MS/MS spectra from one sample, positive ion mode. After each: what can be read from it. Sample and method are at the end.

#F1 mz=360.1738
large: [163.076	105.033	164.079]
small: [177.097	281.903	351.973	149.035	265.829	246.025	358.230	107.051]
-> Formula candidates: C13H27N3NaO7+, score 0.09. Observed at 1.7 min.

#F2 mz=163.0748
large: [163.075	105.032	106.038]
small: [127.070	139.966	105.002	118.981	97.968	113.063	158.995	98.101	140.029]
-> The ion is C10H11O2+. This scan alone may not settle the call. Observed at 0.6 min.

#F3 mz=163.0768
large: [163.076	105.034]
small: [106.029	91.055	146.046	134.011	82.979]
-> C10H11O2+; most likely C10H10O2 as [M+H]+. No structure assigned. Observed at 1.5 min.
Ranked candidates for C10H10O2 [M+H]+: Benzoylacetone, CC(=O)CC(=O)c1ccccc1 (0.18); Allyl benzoate, C=CCOC(=O)c1ccccc1 (0.14); 6-(furan-2-yl)hex-5-yn-2-one, CC(=O)CCC#Cc1ccco1 (0.13); 3-methyl-2,4-benzodioxepine, CC1OC=c2ccccc2=CO1 (0.12); 1-(7-methoxycyclohepta-1,3,4,6-tetraen-1-yl)ethanone, COC1=CC=C=CC=C1C(C)=O (0.06); none of these (0.37)
Peaks: 163.076 precursor; 105.034 C7H5O+ (loss of C3H6O); 91.055 C7H7+ (loss of C3H4O2)

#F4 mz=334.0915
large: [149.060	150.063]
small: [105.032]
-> No confident match or formula. Observed at 1.0 min.

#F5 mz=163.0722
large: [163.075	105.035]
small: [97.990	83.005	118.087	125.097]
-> Unknown. Observed at 1.3 min.

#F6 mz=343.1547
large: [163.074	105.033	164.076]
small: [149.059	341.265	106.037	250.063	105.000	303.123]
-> Tentatively Di(propylene glycol) dibenzoate, CC(COCC(C)OC(=O)c1ccccc1)OC(=O)c1ccccc1 or a related isomer (C20H22O5, [M+H]+). This scan alone may not settle the call. Observed at 0.7 min.
Ranked candidates for C20H22O5 [M+H]+: Di(propylene glycol) dibenzoate, CC(COCC(C)OC(=O)c1ccccc1)OC(=O)c1ccccc1 (0.46); 2-(2-benzoyloxypropoxy)propyl benzoate, CC(COC(=O)c1ccccc1)OCC(C)OC(=O)c1ccccc1 (0.08); 3-(3-benzoyloxypropoxy)propyl benzoate, O=C(OCCCOCCCOC(=O)c1ccccc1)c1ccccc1 (0.06); none of these (0.40)
Peaks: 163.074 C10H11O2+ (loss of C10H12O3); 149.059 C9H9O2+ (loss of C11H14O3); 105.033 C7H5O+

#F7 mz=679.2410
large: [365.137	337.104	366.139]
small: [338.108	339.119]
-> Ion formula probably C35H35N8O5S+. This scan alone may not settle the call. Observed at 1.7 min.
Ranked candidates for C35H34N8O5S [M+H]+: [C-]#[N+]C(=Cc1cc2c(s1)-c1ccc(N(C)CCOC(=O)NCc3ccc(COc4nc(N)nc5nc[nH]c45)cc3)cc1C2(C)C)C(=O)OC (0.13); COC(=O)C(C#N)=Cc1cc2c(s1)-c1ccc(N(C)CCOC(=O)NCc3ccc(COc4nc(N)nc5nc[nH]c45)cc3)cc1C2(C)C (0.08); none of these (0.79)

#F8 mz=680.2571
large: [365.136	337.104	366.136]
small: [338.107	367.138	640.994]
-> Formula candidates: C32H42NO15+, score 0.15. Observed at 1.7 min.

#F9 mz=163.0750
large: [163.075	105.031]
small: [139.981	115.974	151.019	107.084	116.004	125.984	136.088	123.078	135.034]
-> Ion formula probably C10H11O2+. This scan alone may not settle the call. Observed at 1.8 min.

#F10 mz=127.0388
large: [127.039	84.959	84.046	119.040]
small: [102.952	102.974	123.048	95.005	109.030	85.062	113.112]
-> Ion formula probably C6H7O3+. Observed at 1.3 min.

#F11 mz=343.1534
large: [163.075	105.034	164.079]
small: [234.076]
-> Tentatively Di(propylene glycol) dibenzoate, CC(COCC(C)OC(=O)c1ccccc1)OC(=O)c1ccccc1 or a related isomer (C20H22O5, [M+H]+). This scan alone may not settle the call. Observed at 0.7 min.
Ranked candidates for C20H22O5 [M+H]+: Di(propylene glycol) dibenzoate, CC(COCC(C)OC(=O)c1ccccc1)OC(=O)c1ccccc1 (0.46); 2-(2-benzoyloxypropoxy)propyl benzoate, CC(COC(=O)c1ccccc1)OCC(C)OC(=O)c1ccccc1 (0.08); 3-(3-benzoyloxypropoxy)propyl benzoate, O=C(OCCCOCCCOC(=O)c1ccccc1)c1ccccc1 (0.06); none of these (0.40)
Peaks: 163.075 C10H11O2+ (loss of C10H12O3); 105.034 C7H5O+

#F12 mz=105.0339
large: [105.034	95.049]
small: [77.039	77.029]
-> C7H5O+; most likely C7H4O as [M+H]+. No structure assigned. Observed at 1.2 min.

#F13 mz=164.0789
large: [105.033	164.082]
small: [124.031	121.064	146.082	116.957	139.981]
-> Ion formula probably C10H11O2+. The selected precursor is its M+1 isotope peak. Observed at 1.1 min.

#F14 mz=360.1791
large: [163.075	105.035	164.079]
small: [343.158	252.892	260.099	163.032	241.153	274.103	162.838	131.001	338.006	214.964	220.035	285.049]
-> Ion formula probably C20H26NO5+. This scan alone may not settle the call. Observed at 1.4 min.
Peaks: 163.075 C10H11O2+ (loss of C10H15NO3)

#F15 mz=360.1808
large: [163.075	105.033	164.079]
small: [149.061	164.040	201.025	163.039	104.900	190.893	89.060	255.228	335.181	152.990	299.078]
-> The ion is C20H26NO5+. This scan alone may not settle the call. Observed at 0.6 min.
Peaks: 163.075 C10H11O2+ (loss of C10H15NO3); 105.033 C7H5O+

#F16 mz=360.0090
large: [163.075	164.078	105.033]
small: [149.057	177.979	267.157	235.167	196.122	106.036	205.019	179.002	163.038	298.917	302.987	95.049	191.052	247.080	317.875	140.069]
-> Formula candidates: C10H12NNaO10P+, score 0.12. Observed at 1.6 min.

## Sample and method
MS platform: impact
Run type: blank
Method: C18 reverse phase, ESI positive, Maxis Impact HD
Project: Malawi Legume Study
Repository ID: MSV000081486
